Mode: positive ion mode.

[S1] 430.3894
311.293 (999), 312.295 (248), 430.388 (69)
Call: Best ion formula, uncertain: C25H52NO4+. RT 7.4 min.
Peaks:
  311.293: C20H39O2+
  430.388: precursor
Possible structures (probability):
  0.23 bis(2-hydroxyethyl)-methyl-(2-octadecanoyloxyethyl)azanium, CCCCCCCCCCCCCCCCCC(=O)OCC[N+](C)(CCO)CCO as [M]+
  0.07 2-(2-prop-2-enoxyethoxy)ethyl octadecanoate, C=CCOCCOCCOC(=O)CCCCCCCCCCCCCCCCC as [M+NH4]+
  0.70 none of these

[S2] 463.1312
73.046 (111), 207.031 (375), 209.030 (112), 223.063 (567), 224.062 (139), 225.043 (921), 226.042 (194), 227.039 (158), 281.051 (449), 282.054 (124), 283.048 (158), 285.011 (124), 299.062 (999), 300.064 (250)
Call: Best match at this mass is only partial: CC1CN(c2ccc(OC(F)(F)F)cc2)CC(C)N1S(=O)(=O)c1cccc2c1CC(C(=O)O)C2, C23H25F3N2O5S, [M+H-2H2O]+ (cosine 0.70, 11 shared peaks). RT 7.8 min.

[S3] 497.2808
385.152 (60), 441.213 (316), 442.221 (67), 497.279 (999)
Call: The ion is C28H43NaO4P+. Another ion of the same compound would help confirm this. RT 8.3 min.

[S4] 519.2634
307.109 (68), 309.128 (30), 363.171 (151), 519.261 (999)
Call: Best ion formula, uncertain: C32H36N2NaO3+. Another ion of the same compound would help confirm this. RT 8.3 min.
Peaks:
  309.128: C23H17O+
  519.261: precursor

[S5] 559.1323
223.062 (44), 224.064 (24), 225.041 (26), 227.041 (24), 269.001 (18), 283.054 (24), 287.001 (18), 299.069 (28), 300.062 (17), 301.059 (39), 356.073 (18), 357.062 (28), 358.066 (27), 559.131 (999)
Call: Likely siloxane background ion. This scan alone may not settle the call. RT 8.4 min.

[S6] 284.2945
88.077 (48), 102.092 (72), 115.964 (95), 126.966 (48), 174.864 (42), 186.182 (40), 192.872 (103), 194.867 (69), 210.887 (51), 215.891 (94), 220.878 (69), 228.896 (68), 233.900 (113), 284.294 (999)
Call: Likely inorganic or metal-containing ion. RT 8.5 min.

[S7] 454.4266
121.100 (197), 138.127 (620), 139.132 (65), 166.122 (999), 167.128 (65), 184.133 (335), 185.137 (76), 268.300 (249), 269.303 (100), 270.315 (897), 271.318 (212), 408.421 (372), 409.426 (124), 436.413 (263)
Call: [M+H]+ of C28H55NO3; a weak lead is 10-(octadecylamino)-10-oxodecanoic acid, CCCCCCCCCCCCCCCCCCNC(=O)CCCCCCCCC(=O)O or something close to it. RT 9.2 min.
Peaks:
  138.127: C9H16N+
  166.122: C10H16NO+
  184.133: C10H18NO2+
  268.300: C18H38N+
  270.315: C18H40N+
  408.421: C27H54NO+ loss of CH2O2
  436.413: C28H54NO2+ loss of H2O
Possible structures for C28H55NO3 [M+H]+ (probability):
  0.69 10-(octadecylamino)-10-oxodecanoic acid, CCCCCCCCCCCCCCCCCCNC(=O)CCCCCCCCC(=O)O
  0.31 none of these

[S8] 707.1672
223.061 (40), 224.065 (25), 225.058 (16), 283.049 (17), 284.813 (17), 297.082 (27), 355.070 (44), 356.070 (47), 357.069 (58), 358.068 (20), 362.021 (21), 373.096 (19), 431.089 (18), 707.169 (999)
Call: Likely siloxane background ion. This scan alone may not settle the call. RT 9.5 min.

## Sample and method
Acquired on: maXis
Run type: blank
Dataset: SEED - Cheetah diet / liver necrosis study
